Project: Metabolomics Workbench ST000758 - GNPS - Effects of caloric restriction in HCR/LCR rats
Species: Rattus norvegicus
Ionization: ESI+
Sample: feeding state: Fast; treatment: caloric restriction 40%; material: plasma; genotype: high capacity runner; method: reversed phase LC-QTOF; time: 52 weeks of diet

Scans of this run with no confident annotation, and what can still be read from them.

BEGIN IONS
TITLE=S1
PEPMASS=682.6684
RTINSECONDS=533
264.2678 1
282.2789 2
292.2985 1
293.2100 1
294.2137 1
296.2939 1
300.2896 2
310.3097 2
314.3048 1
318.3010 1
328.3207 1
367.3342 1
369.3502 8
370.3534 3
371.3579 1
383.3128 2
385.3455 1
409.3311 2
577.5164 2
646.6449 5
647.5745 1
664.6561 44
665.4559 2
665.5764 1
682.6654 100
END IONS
Fragment formulas: 664.6561 C43H86NO3+, 369.3502 C27H45+. Tentatively the lipid Cer 43:0;O3 (C43H87NO4, [M+H]+). (p = 0.53)

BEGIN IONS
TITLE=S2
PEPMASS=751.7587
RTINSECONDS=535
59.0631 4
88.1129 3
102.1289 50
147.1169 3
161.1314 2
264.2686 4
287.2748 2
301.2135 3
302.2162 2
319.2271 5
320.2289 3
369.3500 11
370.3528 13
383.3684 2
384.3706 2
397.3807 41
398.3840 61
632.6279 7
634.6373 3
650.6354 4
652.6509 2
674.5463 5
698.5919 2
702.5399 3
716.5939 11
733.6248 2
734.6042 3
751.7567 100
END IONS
Fragments with one fitting formula: 102.1289 C6H16N+. Tentative formulas, best first: C48H99N2O3+ (score 0.14, explains 70%). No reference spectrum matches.

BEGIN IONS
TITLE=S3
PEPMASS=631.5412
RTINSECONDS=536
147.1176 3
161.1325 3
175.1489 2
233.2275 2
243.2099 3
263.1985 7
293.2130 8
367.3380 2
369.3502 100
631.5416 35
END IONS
Tentatively the lipid CE 17:4 (C44H70O2, [M+H]+). (p = 0.93)
